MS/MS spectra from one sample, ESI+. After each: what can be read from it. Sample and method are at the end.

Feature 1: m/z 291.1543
162.0757 100 C6H12NO4+ (loss of C6H11NO2)
130.0861 32 C6H12NO2+ (loss of C6H11NO4)
146.0809 19 C6H12NO3+ (loss of C6H11NO3)
160.0755 8 C10H10NO+ (loss of C2H13NO5)
84.0806 5 C5H10N+
163.0798 4
100.0755 4
ID: Tentative composition C12H23N2O6+. This spectrum alone may not be enough to confirm it. Estimated probability 0.60. It comes off at 1.5 min.

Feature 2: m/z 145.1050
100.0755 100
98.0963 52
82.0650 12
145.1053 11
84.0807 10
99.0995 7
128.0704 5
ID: Tentative composition C7H14NO2+. The selected precursor is its M+1 isotope peak. Estimated probability 0.58. It comes off at 1.5 min.

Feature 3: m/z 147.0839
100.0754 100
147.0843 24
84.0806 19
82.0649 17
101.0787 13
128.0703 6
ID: Likely formula C6H11NO3 ([M+H]+, ion C6H12NO3+). The selected precursor is its M+1 isotope peak. Estimated probability 0.82. It comes off at 1.5 min.

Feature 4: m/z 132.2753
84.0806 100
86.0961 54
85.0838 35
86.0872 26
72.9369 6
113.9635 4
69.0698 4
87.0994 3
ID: No formula scored well. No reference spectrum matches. It comes off at 1.5 min.

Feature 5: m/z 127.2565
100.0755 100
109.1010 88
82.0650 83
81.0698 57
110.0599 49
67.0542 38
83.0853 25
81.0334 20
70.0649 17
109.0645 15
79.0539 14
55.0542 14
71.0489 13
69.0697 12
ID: No formula scored well. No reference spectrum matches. It comes off at 1.5 min.

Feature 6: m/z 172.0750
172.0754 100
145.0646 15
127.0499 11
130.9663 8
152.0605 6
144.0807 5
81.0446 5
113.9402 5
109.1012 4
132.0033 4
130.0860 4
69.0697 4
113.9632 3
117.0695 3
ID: Tentative composition C11H10NO+. May be an in-source fragment. It comes off at 1.5 min.

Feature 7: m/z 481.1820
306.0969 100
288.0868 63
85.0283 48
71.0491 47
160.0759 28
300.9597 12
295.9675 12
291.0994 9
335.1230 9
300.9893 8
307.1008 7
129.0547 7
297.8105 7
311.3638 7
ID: By mass alone: 129.0547 C6H9O3+, 85.0283 C4H5O2+, 71.0491 C4H7O+. Tentative formulas, best first: C22H29N2O10+ (score 0.09, explains 66%). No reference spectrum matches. It comes off at 1.6 min.

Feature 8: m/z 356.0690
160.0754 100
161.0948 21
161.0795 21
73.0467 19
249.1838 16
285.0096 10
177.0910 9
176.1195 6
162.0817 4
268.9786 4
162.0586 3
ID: Tentative formulas, best first: C17H14N3O4S+ (score 0.43, explains 64%). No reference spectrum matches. It comes off at 1.6 min.

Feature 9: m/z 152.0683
73.0647 100 C4H9O+ (loss of C2H2NNaO)
89.0596 59 C4H9O2+ (loss of C2H2NNa)
152.0694 59 C6H11NNaO2+ (precursor)
135.1013 44
117.0908 21
110.0599 21 C6H8NO+ (loss of H3NaO)
125.0595 12
107.0856 11
93.0696 8
59.0493 7 C3H7O+ (loss of C3H4NNaO)
143.0545 7
109.0649 7
79.0212 6
111.0442 6 C6H7O2+ (loss of H4NNa)
ID: Tentative composition C6H11NNaO2+. Estimated probability 0.63. It comes off at 1.6 min.

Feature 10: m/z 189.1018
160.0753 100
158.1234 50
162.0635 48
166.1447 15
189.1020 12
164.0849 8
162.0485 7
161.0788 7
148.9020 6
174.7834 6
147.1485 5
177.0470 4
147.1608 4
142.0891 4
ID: Likely formula C11H12N2O ([M+H]+, ion C11H13N2O+). Much of the strong signal is not assigned to this ion. It comes off at 1.6 min.

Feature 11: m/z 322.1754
146.0807 100 C6H12NO3+ (loss of C10H12N2O)
306.1324 27
160.0753 27 C10H10NO+ (loss of C6H14N2O3)
202.0857 23 C12H12NO2+ (loss of C4H12N2O2)
226.0851 6 C14H12NO2+ (loss of C2H12N2O2)
311.3857 6
301.0083 5
162.0540 5 C9H8NO2+ (loss of C7H16N2O2)
141.0688 5 C11H9+ (loss of C5H15N3O4)
158.1313 5
294.1331 5
276.1230 4 C15H18NO4+ (loss of CH6N2)
147.0844 4
147.8238 4
ID: Likely formula C16H23N3O4 ([M+H]+, ion C16H24N3O4+). Estimated probability 0.71. It comes off at 1.6 min.

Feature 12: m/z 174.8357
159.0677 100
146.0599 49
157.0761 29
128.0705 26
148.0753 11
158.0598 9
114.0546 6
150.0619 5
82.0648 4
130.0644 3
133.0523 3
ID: No formula scored well. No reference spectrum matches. It comes off at 1.6 min.

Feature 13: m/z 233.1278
160.0752 100 C10H10NO+ (loss of C3H7NO)
186.0908 76 C12H12NO+ (loss of CH5NO)
216.1013 48 C13H14NO2+ (loss of NH3)
215.0809 40
204.1013 27 C12H14NO2+ (loss of CH3N)
162.0684 14
158.1177 14
158.1349 14
162.0504 12
156.2054 11
164.0731 9
164.0903 9
191.1093 8
233.1261 8 C13H17N2O2+ (precursor)
ID: Likely formula C13H16N2O2 ([M+H]+, ion C13H17N2O2+). Estimated probability 0.81. It comes off at 1.6 min.

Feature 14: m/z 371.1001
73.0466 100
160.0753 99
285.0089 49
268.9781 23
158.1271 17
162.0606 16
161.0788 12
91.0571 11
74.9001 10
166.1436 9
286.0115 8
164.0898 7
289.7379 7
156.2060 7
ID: Likely siloxane background ion. Estimated probability 0.95. It comes off at 1.6 min.

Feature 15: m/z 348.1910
146.0809 100 C6H12NO3+
186.0910 49 C12H12NO+ (loss of C6H14N2O3)
203.1175 19 C12H15N2O+ (loss of C6H11NO3)
160.0754 14 C10H10NO+ (loss of C8H16N2O3)
174.0911 12 C11H12NO+ (loss of C7H14N2O3)
187.0949 4
130.0861 4
84.0807 4
147.0845 3
ID: Tentatively Phenylalanine, NC(Cc1ccccc1)C(=O)O (C9H11NO2, [2M+NH4]+). Another ion of the same compound would help confirm this. Estimated probability 0.53. It comes off at 1.6 min.

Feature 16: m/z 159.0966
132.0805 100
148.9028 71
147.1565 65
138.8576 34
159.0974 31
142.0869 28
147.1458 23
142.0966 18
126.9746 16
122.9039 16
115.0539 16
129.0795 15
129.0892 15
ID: No formula scored well. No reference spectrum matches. It comes off at 1.6 min.

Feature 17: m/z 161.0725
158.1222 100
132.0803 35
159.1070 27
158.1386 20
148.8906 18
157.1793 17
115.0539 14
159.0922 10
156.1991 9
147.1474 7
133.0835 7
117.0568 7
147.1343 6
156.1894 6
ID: By mass alone: 115.0539 C9H7+. No formula scored well. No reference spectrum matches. It comes off at 1.6 min.

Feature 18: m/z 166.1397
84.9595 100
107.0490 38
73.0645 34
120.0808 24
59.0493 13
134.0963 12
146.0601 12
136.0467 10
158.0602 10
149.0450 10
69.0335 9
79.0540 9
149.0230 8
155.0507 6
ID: No formula scored well. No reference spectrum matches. It comes off at 1.6 min.

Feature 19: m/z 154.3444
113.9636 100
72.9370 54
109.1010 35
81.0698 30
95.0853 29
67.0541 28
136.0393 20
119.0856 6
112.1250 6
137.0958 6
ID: No formula scored well. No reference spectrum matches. It comes off at 1.7 min.

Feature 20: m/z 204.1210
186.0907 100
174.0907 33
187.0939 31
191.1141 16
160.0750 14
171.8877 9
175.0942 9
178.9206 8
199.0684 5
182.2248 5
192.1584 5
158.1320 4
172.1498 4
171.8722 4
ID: Likely formula C12H14N2O ([M+H]+, ion C12H15N2O+). The selected precursor is its M+1 isotope peak. Estimated probability 0.93. It comes off at 1.7 min.

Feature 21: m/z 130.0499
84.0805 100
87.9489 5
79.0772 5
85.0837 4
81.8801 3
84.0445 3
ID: Tentative composition C5H8NO3+. Much of the strong signal is not assigned to this ion. It comes off at 1.7 min.

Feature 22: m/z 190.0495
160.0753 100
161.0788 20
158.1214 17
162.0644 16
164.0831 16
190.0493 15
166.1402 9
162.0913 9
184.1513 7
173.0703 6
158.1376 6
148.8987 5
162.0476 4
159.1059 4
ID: Tentative composition C10H8NO3+. Another ion of the same compound would help confirm this. Much of the strong signal is not assigned to this ion. It comes off at 1.7 min.

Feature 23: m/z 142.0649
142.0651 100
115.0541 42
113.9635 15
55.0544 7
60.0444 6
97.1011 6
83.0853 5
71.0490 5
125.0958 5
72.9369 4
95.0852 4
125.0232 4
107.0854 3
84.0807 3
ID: Ion formula C10H8N+; adduct and structure open. It comes off at 1.7 min.

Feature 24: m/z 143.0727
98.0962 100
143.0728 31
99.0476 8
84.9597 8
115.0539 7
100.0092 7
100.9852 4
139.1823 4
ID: By mass alone: 115.0539 C9H7+. No formula scored well. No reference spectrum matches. It comes off at 1.7 min.

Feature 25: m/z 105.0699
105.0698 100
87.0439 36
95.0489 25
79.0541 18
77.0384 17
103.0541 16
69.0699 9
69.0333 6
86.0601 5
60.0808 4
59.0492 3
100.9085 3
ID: Tentative composition C8H9+. May be an in-source fragment. It comes off at 1.8 min.

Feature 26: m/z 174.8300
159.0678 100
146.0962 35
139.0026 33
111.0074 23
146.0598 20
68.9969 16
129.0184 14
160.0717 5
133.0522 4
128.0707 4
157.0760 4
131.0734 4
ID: No formula scored well. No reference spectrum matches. It comes off at 1.8 min.

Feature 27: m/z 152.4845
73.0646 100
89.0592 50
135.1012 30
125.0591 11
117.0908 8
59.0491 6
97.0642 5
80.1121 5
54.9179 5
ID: No formula scored well. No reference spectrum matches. It comes off at 1.8 min.

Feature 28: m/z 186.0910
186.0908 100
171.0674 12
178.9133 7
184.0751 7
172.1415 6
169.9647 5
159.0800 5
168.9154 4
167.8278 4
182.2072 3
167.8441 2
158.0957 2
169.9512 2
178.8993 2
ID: Mass differences fit HCN to 159.0800, CO to 158.0957. By mass alone: 158.0957 C11H12N+. No formula scored well. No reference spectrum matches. It comes off at 1.8 min.

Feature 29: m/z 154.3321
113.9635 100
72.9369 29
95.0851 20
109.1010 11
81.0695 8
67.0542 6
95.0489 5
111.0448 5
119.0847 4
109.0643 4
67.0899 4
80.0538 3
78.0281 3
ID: No formula scored well. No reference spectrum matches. It comes off at 1.8 min.

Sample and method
The study covers: Aspergillaceae sp., Meruliaceae sp.
Acquired on: Q Exactive Plus
Material: unwetted wood shavings
Extract: 50/50 methanol/water
Title: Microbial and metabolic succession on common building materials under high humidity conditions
Tags: metabolomics, built environment, wood
